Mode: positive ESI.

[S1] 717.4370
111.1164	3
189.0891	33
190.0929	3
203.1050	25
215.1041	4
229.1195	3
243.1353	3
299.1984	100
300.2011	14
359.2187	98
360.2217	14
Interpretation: Likely formula C22H30O4 ([2M+H]+, ion C44H61O8+). This ion alone may not settle the call. RT 6.9 min.

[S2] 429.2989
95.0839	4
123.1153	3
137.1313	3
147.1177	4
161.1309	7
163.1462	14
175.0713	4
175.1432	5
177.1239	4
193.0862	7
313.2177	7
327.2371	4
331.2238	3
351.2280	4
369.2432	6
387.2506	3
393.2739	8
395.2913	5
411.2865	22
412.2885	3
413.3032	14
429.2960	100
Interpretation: Mass differences fit H2O to 411.2865, 2 H2O to 393.2739, C3H6 to 387.2506. Ion formula probably C27H41O4+. RT 6.9 min.

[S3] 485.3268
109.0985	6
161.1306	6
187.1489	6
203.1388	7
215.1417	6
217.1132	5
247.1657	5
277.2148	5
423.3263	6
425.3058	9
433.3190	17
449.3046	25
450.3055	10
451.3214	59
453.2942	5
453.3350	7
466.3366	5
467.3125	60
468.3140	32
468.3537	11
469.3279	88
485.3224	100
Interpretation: Mass differences fit H2O to 467.3125, 2 H2O to 449.3046, C2H4O2 to 425.3058. Composition C30H45O5+; not identified further. RT 6.9 min.

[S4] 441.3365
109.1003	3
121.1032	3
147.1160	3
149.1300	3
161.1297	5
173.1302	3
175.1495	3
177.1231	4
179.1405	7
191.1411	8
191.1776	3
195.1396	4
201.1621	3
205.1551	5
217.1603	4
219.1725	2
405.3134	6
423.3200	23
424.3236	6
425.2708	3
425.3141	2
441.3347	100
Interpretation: Mass differences fit 2 H2O to 405.3134. Ion formula probably C29H45O3+. RT 6.9 min.

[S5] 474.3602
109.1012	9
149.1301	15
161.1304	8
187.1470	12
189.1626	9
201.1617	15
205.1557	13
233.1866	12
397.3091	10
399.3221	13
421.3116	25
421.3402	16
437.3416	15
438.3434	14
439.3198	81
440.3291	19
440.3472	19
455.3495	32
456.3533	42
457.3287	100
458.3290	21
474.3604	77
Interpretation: Mass differences fit H2O + NH3 to 439.3198. Ion formula probably C29H48NO4+. RT 6.9 min.

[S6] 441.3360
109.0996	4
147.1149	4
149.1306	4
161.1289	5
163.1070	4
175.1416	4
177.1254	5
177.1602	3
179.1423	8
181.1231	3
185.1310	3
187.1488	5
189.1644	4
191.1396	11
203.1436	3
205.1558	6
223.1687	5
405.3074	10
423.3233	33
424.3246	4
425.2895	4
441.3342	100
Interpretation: Mass differences fit H2O to 423.3233. Ion formula probably C29H45O3+. RT 7.0 min.

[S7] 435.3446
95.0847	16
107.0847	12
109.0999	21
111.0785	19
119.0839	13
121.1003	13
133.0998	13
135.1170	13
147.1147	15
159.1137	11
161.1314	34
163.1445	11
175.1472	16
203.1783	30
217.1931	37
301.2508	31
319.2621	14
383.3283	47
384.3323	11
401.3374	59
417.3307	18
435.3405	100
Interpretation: Mass differences fit H2O to 417.3307. Composition C27H47O4+; not identified further. RT 7.0 min.

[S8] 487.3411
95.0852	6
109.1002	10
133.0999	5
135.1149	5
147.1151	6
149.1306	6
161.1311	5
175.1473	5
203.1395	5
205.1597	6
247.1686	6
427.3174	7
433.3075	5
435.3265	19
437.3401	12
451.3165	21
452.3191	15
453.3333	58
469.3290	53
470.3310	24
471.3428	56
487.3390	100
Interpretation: Mass differences fit H2O to 469.3290, 2 H2O to 451.3165, C2H4O2 to 427.3174. Composition C30H47O5+; not identified further. RT 7.0 min.

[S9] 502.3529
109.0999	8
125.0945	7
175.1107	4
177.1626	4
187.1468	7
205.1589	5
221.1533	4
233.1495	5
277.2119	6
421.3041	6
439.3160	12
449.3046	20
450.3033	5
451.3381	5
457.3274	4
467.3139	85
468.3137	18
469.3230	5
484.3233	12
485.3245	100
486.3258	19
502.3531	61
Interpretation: Mass differences fit NH3 to 485.3245, H2O + NH3 to 467.3139. Likely formula C30H44O5 ([M+NH4]+, ion C30H48NO5+). RT 7.1 min.

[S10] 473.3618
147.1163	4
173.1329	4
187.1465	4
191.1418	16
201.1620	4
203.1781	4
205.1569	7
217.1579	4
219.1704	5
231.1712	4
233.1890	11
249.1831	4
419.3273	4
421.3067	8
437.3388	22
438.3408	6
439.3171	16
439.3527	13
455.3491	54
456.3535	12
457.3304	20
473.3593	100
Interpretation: Mass differences fit H2O to 455.3491, 2 H2O to 437.3388. Likely formula C30H48O4 ([M+H]+, ion C30H49O4+). RT 7.1 min.

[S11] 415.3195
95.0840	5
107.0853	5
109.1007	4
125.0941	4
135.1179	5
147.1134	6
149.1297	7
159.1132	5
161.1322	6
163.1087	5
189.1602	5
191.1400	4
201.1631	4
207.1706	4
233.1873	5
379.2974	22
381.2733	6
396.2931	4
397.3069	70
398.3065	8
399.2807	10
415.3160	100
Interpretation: Mass differences fit H2O to 397.3069, 2 H2O to 379.2974. Likely formula C27H42O3 ([M+H]+, ion C27H43O3+). RT 7.2 min.

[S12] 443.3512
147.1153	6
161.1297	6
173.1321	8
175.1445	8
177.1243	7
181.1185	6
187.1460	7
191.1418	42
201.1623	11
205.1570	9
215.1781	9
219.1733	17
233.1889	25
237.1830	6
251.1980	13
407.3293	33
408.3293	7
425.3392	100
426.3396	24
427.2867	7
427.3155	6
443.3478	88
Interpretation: Mass differences fit H2O to 425.3392, 2 H2O to 407.3293. Likely formula C29H46O3 ([M+H]+, ion C29H47O3+). RT 7.2 min.

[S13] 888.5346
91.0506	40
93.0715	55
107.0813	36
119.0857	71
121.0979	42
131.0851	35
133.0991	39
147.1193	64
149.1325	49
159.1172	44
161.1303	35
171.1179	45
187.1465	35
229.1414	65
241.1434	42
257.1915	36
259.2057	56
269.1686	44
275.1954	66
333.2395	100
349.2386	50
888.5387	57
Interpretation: By mass alone: 93.0715 C7H9+. RT 7.2 min.

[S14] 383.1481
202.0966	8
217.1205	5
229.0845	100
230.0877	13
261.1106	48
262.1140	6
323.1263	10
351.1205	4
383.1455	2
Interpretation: Mass differences fit C2H4O2 to 323.1263. Likely formula C22H22O6 ([M+H]+, ion C22H23O6+). RT 7.2 min.

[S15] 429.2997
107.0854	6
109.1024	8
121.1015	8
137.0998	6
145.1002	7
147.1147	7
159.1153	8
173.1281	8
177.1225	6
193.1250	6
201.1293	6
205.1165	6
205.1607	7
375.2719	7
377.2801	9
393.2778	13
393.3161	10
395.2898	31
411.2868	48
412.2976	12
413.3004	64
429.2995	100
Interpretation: Mass differences fit H2O to 411.2868, 2 H2O to 393.2778. Ion formula probably C27H41O4+. RT 7.3 min.

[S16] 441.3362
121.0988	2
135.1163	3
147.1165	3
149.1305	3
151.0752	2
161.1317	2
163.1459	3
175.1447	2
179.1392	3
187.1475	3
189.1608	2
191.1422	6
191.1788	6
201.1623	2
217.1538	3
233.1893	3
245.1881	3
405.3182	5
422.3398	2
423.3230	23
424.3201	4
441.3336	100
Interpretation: Mass differences fit H2O to 423.3230. Likely formula C29H44O3 ([M+H]+, ion C29H45O3+). RT 7.3 min.

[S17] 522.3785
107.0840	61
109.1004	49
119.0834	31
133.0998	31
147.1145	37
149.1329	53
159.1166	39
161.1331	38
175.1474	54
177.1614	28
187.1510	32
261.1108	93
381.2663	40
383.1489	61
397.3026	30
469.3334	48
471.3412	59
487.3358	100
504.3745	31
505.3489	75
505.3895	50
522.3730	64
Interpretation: Mass differences fit NH3 to 505.3489. Ion formula probably C30H52NO6+. RT 7.3 min.

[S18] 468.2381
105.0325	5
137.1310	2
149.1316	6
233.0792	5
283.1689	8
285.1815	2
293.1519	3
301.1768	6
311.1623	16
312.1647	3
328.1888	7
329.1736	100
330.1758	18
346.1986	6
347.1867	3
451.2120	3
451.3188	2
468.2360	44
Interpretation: Ion formula probably C27H34NO6+. RT 7.4 min.

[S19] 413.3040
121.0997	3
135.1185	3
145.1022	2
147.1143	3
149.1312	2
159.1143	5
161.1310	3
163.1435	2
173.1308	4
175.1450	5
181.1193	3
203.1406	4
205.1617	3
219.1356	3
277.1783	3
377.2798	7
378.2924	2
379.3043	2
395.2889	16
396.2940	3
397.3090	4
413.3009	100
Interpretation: Mass differences fit 2 H2O to 377.2798. Ion formula probably C27H41O3+. RT 7.4 min.

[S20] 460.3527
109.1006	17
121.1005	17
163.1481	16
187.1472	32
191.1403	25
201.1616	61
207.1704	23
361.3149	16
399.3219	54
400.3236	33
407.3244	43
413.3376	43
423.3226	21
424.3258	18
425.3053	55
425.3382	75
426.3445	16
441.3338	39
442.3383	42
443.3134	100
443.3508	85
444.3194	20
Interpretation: Mass differences fit H2O to 442.3383. Formula candidates: C27H46N3O3+ (97% of fragment height). RT 7.4 min.

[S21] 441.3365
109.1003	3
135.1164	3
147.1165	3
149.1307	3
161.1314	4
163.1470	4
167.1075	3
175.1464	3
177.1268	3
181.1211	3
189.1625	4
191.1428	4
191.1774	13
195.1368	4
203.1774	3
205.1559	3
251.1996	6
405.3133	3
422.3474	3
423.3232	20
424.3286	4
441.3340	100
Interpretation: Mass differences fit H2O to 423.3232, 2 H2O to 405.3133. Likely formula C29H44O3 ([M+H]+, ion C29H45O3+). RT 7.4 min.

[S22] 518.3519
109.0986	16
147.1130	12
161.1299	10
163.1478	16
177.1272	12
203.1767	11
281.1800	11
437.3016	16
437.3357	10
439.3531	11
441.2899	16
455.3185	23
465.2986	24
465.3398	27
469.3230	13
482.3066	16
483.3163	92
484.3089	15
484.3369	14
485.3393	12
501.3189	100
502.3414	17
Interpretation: Mass differences fit H2O + NH3 to 483.3163. Ion formula probably C30H48NO6+. This scan alone may not settle the call. RT 7.4 min.

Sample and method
Sample origin: Euphorbia platyclada
Acquired on: Maxis II q-TOF
Preparation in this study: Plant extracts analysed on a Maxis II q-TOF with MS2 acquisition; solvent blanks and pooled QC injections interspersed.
Dataset: Various plant parts
